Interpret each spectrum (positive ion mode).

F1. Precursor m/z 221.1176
**major** 105.070 [C8H9+ (C5H8O3 lost)], 119.086 [C9H11+ (C4H6O3 lost)], 133.101 [C10H13+ (C3H4O3 lost)], 147.081 [C10H11O+ (C3H6O2 lost)], 147.117 [C11H15+ (C2H2O3 lost)], 161.096 [C11H13O+ (C2H4O2 lost)], 175.112 [C12H15O+ (CH2O2 lost)], 203.070, 203.106 [C13H15O2+ (H2O lost)], 221.115 [C13H17O3+ precursor]
**moderate** 91.054 [C7H7+ (C6H10O3 lost)], 93.070 [C7H9+ (C6H8O3 lost)], 107.085 [C8H11+ (C5H6O3 lost)], 121.065 [C8H9O+ (C5H8O2 lost)], 121.101 [C9H13+ (C4H4O3 lost)], 131.086 [C10H11+ (C3H6O3 lost)], 157.101 [C12H13+ (CH2O2 + H2O lost)], 161.060 [C10H9O2+ (C3H8O lost)], 161.132, 175.075 [C11H11O2+ (C2H6O lost)], 175.149, 203.143
Annotation: Composition C13H17O3+; not identified further. A better scan would help confirm this. Eluted at 6 s.

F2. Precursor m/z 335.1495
**major** 145.101 [C11H13+ (C7H10O6 lost)], 229.123 [C15H17O2+ (C3H6O4 lost)], 243.138 [C16H19O2+ (C2H4O4 lost)], 271.134 [C17H19O3+ (CH2O2 + H2O lost)], 289.144 [C17H21O4+ (CH2O2 lost)], 317.139 [C18H21O5+ (H2O lost)], 317.175, 335.150 [C18H23O6+ precursor]
**moderate** 107.086 [C8H11+], 119.086 [C9H11+], 157.102 [C12H13+ (C6H10O6 lost)], 159.117 [C12H15+ (C6H8O6 lost)], 171.117 [C13H15+ (C5H8O6 lost)], 173.096 [C12H13O+ (C6H10O5 lost)], 173.133 [C13H17+ (C5H6O6 lost)], 185.133 [C14H17+ (C4H6O6 lost)], 187.112 [C13H15O+ (C5H8O5 lost)], 201.127 [C14H17O+ (C4H6O5 lost)], 215.107 [C14H15O2+ (C4H8O4 lost)], 257.118 [C16H17O3+ (C2H6O3 lost)], 271.170, 316.908
Annotation: Likely formula C18H22O6 ([M+H]+, ion C18H23O6+). Eluted at 7 s.

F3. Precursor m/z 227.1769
**major** 100.112 [C6H14N+ (C6H9NO2 lost)], 227.176 [C12H23N2O2+ precursor]
**moderate** 93.070 [C7H9+ (C5H14N2O2 lost)], 107.086 [C8H11+ (C4H12N2O2 lost)], 109.102 [C8H13+ (C4H10N2O2 lost)], 121.101 [C9H13+ (C3H10N2O2 lost)], 135.080 [C9H11O+ (C3H12N2O lost)], 153.091 [C9H13O2+ (C3H10N2 lost)], 163.076, 181.086, 209.116, 209.166 [C12H21N2O+ (H2O lost)]
**minor** 83.086 [C6H11+ (C6H12N2O2 lost)], 95.086 [C7H11+ (C5H12N2O2 lost)], 114.091 [C6H12NO+ (C6H11NO lost)], 121.065 [C8H9O+ (C4H14N2O lost)], 123.081 [C8H11O+ (C4H12N2O lost)], 139.076 [C8H11O2+ (C4H12N2 lost)], 163.112 [C11H15O+ (CH8N2O lost)], 167.070, 181.122 [C11H17O2+ (CH6N2 lost)], 209.079
Annotation: Likely formula C12H22N2O2 ([M+H]+, ion C12H23N2O2+). A better scan would help confirm this. Eluted at 11 s.

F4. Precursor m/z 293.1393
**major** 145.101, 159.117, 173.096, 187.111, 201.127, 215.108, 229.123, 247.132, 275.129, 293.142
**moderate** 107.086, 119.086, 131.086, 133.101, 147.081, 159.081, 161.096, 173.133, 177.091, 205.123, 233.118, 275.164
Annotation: Likely calcium adduct ion: CaC13H26O3Na+. Eluted at 19 s.

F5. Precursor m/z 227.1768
**major** 100.112 [C6H14N+ (C6H9NO2 lost)], 227.176 [C12H23N2O2+ precursor]
**moderate** 93.070 [C7H9+ (C5H14N2O2 lost)], 95.086 [C7H11+ (C5H12N2O2 lost)], 107.086 [C8H11+ (C4H12N2O2 lost)], 109.101 [C8H13+ (C4H10N2O2 lost)], 121.065 [C8H9O+ (C4H14N2O lost)], 121.101 [C9H13+ (C3H10N2O2 lost)], 135.081 [C9H11O+ (C3H12N2O lost)], 139.076 [C8H11O2+ (C4H12N2 lost)], 153.091 [C9H13O2+ (C3H10N2 lost)], 167.070, 181.086, 181.123 [C11H17O2+ (CH6N2 lost)], 209.116, 209.166 [C12H21N2O+ (H2O lost)]
**minor** 96.081 [C6H10N+ (C6H13NO2 lost)], 123.081 [C8H11O+ (C4H12N2O lost)], 163.076, 163.112 [C11H15O+ (CH8N2O lost)], 191.106, 209.080
Annotation: Likely formula C12H22N2O2 ([M+H]+, ion C12H23N2O2+). Eluted at 20 s.

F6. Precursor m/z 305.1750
**major** 129.018 [C5H5O4+ (C13H20 lost)], 185.081 [C9H13O4+ (C9H12 lost)], 287.165 [C18H23O3+ (H2O lost)], 305.176 [C18H25O4+ precursor]
**moderate** 119.086 [C9H11+ (C9H14O4 lost)], 133.101 [C10H13+ (C8H12O4 lost)], 145.101 [C11H13+ (C7H12O4 lost)], 157.101 [C12H13+ (C6H12O4 lost)], 159.117 [C12H15+ (C6H10O4 lost)], 171.117 [C13H15+ (C5H10O4 lost)], 185.133 [C14H17+ (C4H8O4 lost)], 199.112 [C14H15O+ (C4H10O3 lost)], 199.149 [C15H19+ (C3H6O4 lost)], 213.128 [C15H17O+ (C3H8O3 lost)], 217.122 [C14H17O2+ (C4H8O2 lost)], 227.143 [C16H19O+ (C2H6O3 lost)], 231.137 [C15H19O2+ (C3H6O2 lost)], 241.124 [C16H17O2+ (C2H8O2 lost)], 245.154 [C16H21O2+ (C2H4O2 lost)], 259.133 [C16H19O3+ (C2H6O lost)], 259.170 [C17H23O2+ (CH2O2 lost)], 287.129
Annotation: Ion formula probably C18H25O4+. Eluted at 27 s.

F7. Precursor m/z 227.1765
**major** 100.112 [C6H14N+ (C6H9NO2 lost)], 227.176 [C12H23N2O2+ precursor]
**moderate** 121.101 [C9H13+ (C3H10N2O2 lost)], 181.086, 209.165 [C12H21N2O+ (H2O lost)]
**minor** 79.054 [C6H7+ (C6H16N2O2 lost)], 93.070 [C7H9+ (C5H14N2O2 lost)], 95.085 [C7H11+ (C5H12N2O2 lost)], 96.081 [C6H10N+ (C6H13NO2 lost)], 107.086 [C8H11+ (C4H12N2O2 lost)], 109.101 [C8H13+ (C4H10N2O2 lost)], 121.065 [C8H9O+ (C4H14N2O lost)], 123.081 [C8H11O+ (C4H12N2O lost)], 135.080 [C9H11O+ (C3H12N2O lost)], 149.096 [C10H13O+ (C2H10N2O lost)], 153.091 [C9H13O2+ (C3H10N2 lost)], 163.076, 163.112 [C11H15O+ (CH8N2O lost)], 167.071, 181.122 [C11H17O2+ (CH6N2 lost)], 191.107, 209.117
Annotation: Ion formula probably C12H23N2O2+. Eluted at 29 s.

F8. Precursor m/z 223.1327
**major** 149.024, 163.112 [C11H15O+ (C2H4O2 lost)], 223.131 [C13H19O3+ precursor]
**moderate** 93.070 [C7H9+ (C6H10O3 lost)], 105.070 [C8H9+ (C5H10O3 lost)], 107.086 [C8H11+ (C5H8O3 lost)], 109.065 [C7H9O+ (C6H10O2 lost)], 119.086 [C9H11+ (C4H8O3 lost)], 121.101 [C9H13+ (C4H6O3 lost)], 123.081 [C8H11O+ (C5H8O2 lost)], 131.086 [C10H11+ (C3H8O3 lost)], 135.081 [C9H11O+ (C4H8O2 lost)], 135.117 [C10H15+ (C3H4O3 lost)], 145.101 [C11H13+ (C2H6O3 lost)], 149.096 [C10H13O+ (C3H6O2 lost)], 159.117 [C12H15+ (CH2O2 + H2O lost)], 163.075 [C10H11O2+ (C3H8O lost)], 177.055, 177.091 [C11H13O2+ (C2H6O lost)], 177.127 [C12H17O+ (CH2O2 lost)], 205.086, 205.122 [C13H17O2+ (H2O lost)]
Annotation: Composition C13H19O3+; not identified further. Eluted at 31 s.

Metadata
Acquired on: Q Exactive
Study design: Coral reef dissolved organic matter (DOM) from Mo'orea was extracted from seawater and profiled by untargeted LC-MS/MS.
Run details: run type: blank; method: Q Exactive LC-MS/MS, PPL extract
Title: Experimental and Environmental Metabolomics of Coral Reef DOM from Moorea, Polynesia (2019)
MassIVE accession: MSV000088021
